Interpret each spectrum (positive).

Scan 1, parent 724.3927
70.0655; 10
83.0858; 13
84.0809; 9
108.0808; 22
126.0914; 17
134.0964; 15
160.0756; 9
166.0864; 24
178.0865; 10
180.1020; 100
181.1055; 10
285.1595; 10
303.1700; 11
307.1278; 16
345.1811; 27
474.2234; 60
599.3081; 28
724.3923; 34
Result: Ion formula probably C38H54N5O9+. (p = 0.50). Retention time: 191 s.

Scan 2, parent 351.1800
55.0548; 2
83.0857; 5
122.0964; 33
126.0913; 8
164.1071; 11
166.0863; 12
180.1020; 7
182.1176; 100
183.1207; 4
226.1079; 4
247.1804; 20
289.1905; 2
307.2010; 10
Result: Small ions: 122.0964 C8H12N+, 83.0857 C6H11+. Retention time: 191 s.

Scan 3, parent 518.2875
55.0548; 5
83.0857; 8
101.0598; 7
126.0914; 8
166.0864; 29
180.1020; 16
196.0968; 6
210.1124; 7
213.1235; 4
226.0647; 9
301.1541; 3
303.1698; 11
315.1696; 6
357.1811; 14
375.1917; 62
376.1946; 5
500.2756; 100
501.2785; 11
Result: Losses from the precursor: H2O to 500.2756. Ranked ion formulas (unconfirmed): C25H45NO8P+ 0.76; C27H40N3O7+ 0.17. Top candidate: [M+H]+ of C25H44NO8P. Assuming C25H45NO8P+: assigned ions: 500.2756 C25H43NO7P+, 375.1917 C18H32O6P+, 180.1020 C10H14NO2+, 166.0864 C9H12NO2+. Retention time: 191 s.

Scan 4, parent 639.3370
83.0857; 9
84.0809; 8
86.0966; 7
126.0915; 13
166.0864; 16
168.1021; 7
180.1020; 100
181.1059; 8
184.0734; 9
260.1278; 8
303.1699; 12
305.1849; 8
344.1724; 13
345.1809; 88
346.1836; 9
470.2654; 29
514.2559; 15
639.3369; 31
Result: Ion C34H47N4O8+, likely [M+H]+ of C34H46N4O8; structure open. This scan alone may not settle the call. (p = 0.76). Retention time: 192 s.

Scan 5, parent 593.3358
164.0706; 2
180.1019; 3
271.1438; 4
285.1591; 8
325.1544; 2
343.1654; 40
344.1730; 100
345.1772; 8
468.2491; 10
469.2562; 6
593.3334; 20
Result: Fragment formulas: 468.2491 C26H34N3O5+, 343.1654 C19H23N2O4+. Ion C33H45N4O6+, likely [M+H]+ of C33H44N4O6; structure open. Class: Tetrapyrroles and derivatives. (p = 0.74). Retention time: 193 s.
Ranked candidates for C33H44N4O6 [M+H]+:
  CCC1=C(C)C(Cc2[nH]c(C=C3N=C(CC4NC(=O)C(C)C4CC)C(C)=C3CCC(=O)O)c(CCC(=O)O)c2C)NC1=O (in silico), p=0.16
  none of these, p=0.84

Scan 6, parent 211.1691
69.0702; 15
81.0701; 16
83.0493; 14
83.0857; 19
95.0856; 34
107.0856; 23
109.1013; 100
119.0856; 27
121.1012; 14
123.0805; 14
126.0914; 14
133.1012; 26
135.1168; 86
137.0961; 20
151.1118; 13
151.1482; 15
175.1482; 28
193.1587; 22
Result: Losses from the precursor: H2O to 193.1587, 2 H2O to 175.1482, C2H4O2 to 151.1482. Ion C13H23O2+, likely [M+H]+ of C13H22O2; structure open. (p = 0.83). Retention time: 193 s.

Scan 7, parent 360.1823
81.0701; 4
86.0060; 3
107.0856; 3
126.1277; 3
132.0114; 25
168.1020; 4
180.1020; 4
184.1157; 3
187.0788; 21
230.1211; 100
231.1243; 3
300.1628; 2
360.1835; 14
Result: Fragment formulas: 230.1211 C11H20NO2S+, 132.0114 C4H6NO2S+. Ion formula probably C17H30NO5S+. (p = 0.54). Retention time: 193 s.

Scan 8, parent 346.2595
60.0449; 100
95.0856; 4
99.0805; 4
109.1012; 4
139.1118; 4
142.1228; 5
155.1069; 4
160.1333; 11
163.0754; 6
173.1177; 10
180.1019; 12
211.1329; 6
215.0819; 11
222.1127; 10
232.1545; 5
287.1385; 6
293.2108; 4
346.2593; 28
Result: Ion formula probably C18H36NO5+. This scan alone may not settle the call. (p = 0.72). Retention time: 193 s.

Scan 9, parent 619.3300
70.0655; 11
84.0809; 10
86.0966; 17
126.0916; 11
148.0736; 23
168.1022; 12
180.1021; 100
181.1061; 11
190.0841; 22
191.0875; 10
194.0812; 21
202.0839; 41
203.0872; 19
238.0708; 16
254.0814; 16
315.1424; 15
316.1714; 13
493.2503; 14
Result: Small ions: 86.0966 C5H12N+, 84.0809 C5H10N+, 70.0655 C4H8N+. Commonly read as 86.0966 (leucine or isoleucine immonium), though other structures fit. Retention time: 195 s.

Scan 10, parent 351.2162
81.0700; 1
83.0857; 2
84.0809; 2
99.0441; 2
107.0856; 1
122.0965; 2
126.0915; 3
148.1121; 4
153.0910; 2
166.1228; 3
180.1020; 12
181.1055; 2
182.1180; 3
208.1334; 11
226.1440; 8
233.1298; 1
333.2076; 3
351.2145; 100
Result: Losses from the precursor: H2O to 333.2076. Small ions: 148.1121 C10H14N+, 122.0965 C8H12N+, 84.0809 C5H10N+, 83.0857 C6H11+, 81.0700 C6H9+. Commonly read as 84.0809 (lysine or pipecolate immonium), though other structures fit. Retention time: 199 s.

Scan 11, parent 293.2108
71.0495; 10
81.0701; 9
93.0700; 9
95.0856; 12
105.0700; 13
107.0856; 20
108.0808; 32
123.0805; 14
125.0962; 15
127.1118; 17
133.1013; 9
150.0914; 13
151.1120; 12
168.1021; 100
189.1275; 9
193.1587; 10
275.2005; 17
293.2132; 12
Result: Losses from the precursor: H2O to 275.2005. Fragment formulas: 275.2005 C18H27O2+, 127.1118 C8H15O+, 125.0962 C8H13O+, 107.0856 C8H11+. Ion C18H29O3+, likely [M+H]+ of C18H28O3; structure open. Some main peaks are unassigned, so the spectrum may be mixed. Retention time: 199 s.

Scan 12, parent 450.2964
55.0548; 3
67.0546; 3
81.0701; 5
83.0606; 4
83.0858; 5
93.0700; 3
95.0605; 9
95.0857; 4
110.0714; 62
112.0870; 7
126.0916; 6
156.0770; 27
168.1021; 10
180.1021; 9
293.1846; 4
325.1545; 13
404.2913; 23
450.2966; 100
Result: Losses from the precursor: CH2O2 to 404.2913. Ion formula C24H40N3O5+; adduct and structure open. Class: Carboxylic acids and derivatives. This scan alone may not settle the call. (p = 0.92). Retention time: 200 s.

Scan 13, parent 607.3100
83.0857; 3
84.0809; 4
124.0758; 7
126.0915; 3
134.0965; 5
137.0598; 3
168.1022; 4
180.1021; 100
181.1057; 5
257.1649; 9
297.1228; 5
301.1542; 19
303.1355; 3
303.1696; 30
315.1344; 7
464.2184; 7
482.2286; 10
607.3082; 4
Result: Main product ions: 303.1696 C17H23N2O3+, 180.1021 C10H14NO2+. Ion formula probably C33H43N4O7+. (p = 0.72). Retention time: 201 s.

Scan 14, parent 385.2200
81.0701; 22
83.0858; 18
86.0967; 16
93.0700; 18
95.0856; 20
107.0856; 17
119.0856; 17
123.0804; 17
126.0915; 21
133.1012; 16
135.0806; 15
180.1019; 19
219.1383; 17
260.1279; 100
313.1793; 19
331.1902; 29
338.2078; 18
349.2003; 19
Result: Losses from the precursor: 2 H2O to 349.2003, 3 H2O to 331.1902. Small ions: 107.0856 C8H11+, 95.0856 C7H11+, 93.0700 C7H9+, 83.0858 C6H11+, 81.0701 C6H9+. Retention time: 202 s.

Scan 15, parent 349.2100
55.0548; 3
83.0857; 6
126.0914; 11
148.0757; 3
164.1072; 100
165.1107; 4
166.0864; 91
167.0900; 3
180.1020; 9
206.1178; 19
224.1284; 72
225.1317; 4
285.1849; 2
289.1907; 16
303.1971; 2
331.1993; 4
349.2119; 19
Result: Losses from the precursor: C2H4O2 to 289.1907. Ion C19H29N2O4+, likely [M+H]+ of C19H28N2O4; structure open. (p = 0.78). Retention time: 202 s.

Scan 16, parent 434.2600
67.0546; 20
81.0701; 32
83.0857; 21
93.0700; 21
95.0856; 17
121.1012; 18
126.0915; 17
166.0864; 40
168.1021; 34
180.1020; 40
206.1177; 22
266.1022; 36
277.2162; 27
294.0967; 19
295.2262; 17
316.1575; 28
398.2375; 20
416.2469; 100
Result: Losses from the precursor: 2 H2O to 398.2375. Ion C21H40NO6S+, likely [M+H]+ of C21H39NO6S; structure open. This scan alone may not settle the call. (p = 0.78). Retention time: 202 s.

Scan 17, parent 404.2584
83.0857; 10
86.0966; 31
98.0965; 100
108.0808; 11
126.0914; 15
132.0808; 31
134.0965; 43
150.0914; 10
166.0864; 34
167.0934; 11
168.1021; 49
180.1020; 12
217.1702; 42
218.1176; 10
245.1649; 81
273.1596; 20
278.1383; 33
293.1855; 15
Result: Small ions: 134.0965 C9H12N+, 132.0808 C9H10N+, 108.0808 C7H10N+, 98.0965 C6H12N+, 86.0966 C5H12N+. Commonly read as 86.0966 (leucine or isoleucine immonium), though other structures fit. Retention time: 203 s.

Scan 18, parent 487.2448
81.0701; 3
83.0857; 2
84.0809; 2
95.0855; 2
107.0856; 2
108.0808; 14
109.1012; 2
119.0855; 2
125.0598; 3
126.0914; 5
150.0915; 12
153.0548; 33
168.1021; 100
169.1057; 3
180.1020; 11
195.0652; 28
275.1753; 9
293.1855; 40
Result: Ion formula probably C26H40KO6+. This ion alone may not settle the call. Some main peaks are unassigned, so the spectrum may be mixed. Retention time: 204 s.

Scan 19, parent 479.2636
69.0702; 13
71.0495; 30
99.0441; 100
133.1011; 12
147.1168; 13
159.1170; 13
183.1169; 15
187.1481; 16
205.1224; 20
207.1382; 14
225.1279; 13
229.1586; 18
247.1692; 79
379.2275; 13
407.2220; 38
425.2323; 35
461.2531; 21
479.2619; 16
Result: Losses from the precursor: H2O to 461.2531, 3 H2O to 425.2323. Peaks explained: 425.2323 C26H33O5+, 407.2220 C26H31O4+, 247.1692 C16H23O2+, 99.0441 C5H7O2+. Ion C26H39O8+, likely [M+H]+ of C26H38O8; structure open. (p = 0.83). Retention time: 204 s.

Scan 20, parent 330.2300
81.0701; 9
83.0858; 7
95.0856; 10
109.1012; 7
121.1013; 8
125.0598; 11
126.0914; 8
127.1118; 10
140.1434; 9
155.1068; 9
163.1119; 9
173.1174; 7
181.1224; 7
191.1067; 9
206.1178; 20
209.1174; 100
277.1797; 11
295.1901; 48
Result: Main product ions: 295.1901 C17H27O4+, 277.1797 C17H25O3+. Ion C17H32NO5+, likely [M+NH4]+ of C17H28O5; structure open. Some main peaks are unassigned, so the spectrum may be mixed. Retention time: 206 s.

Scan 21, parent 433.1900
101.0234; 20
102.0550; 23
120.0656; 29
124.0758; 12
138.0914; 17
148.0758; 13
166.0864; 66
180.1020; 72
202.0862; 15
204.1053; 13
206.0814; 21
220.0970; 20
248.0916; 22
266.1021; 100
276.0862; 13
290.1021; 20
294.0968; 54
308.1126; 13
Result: Small ions: 120.0656 C4H10NO3+, 102.0550 C4H8NO2+, 101.0234 C4H5O3+. Ranked ion formulas (unconfirmed): C21H29N4O4S+ 0.15. Retention time: 208 s.

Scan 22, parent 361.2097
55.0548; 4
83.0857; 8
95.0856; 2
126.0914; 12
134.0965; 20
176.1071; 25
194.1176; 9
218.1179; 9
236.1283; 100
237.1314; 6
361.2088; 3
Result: Small ions: 134.0965 C9H12N+, 83.0857 C6H11+. Retention time: 208 s.

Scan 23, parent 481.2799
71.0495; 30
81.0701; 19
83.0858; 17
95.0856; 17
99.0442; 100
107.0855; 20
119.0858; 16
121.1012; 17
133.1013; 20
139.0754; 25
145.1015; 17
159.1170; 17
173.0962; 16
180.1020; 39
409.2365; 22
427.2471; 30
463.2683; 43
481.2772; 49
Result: Losses from the precursor: H2O to 463.2683, 3 H2O to 427.2471. Small ions: 159.1170 C12H15+, 107.0855 C8H11+, 83.0858 C6H11+, 81.0701 C6H9+, 71.0495 C4H7O+. Ranked ion formulas (unconfirmed): C27H37N4O4+ 0.09. Retention time: 209 s.

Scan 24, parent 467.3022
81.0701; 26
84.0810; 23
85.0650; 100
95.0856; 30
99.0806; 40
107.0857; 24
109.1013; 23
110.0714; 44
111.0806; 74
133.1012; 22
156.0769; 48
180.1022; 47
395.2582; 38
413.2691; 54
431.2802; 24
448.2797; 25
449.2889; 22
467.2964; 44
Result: Losses from the precursor: 2 H2O to 431.2802, 3 H2O to 413.2691. Small ions: 109.1013 C8H13+, 107.0857 C8H11+, 95.0856 C7H11+, 84.0810 C5H10N+, 81.0701 C6H9+. Commonly read as 84.0810 (lysine or pipecolate immonium), though other structures fit. Ranked ion formulas (unconfirmed): C27H39N4O3+ 0.44. Retention time: 209 s.

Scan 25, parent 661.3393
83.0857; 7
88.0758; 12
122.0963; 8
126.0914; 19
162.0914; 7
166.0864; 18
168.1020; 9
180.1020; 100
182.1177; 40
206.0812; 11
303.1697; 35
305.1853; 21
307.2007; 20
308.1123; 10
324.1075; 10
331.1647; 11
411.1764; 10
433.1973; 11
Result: Small ions: 122.0963 C8H12N+, 88.0758 C4H10NO+, 83.0857 C6H11+. Retention time: 210 s.

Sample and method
Species: Homo sapiens
Mass spectrometer: Q Exactive
Preparation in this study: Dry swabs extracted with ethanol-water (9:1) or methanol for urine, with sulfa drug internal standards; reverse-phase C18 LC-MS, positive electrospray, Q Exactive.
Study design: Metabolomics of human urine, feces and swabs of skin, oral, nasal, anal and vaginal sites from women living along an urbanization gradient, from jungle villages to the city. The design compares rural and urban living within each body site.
Clinical group: healthy
Method: C18 positive ESI, Q Exactive
Material: feces
Extract: ethanol-water (9:1)
Title: Amerindians UrbanizationGradient
MassIVE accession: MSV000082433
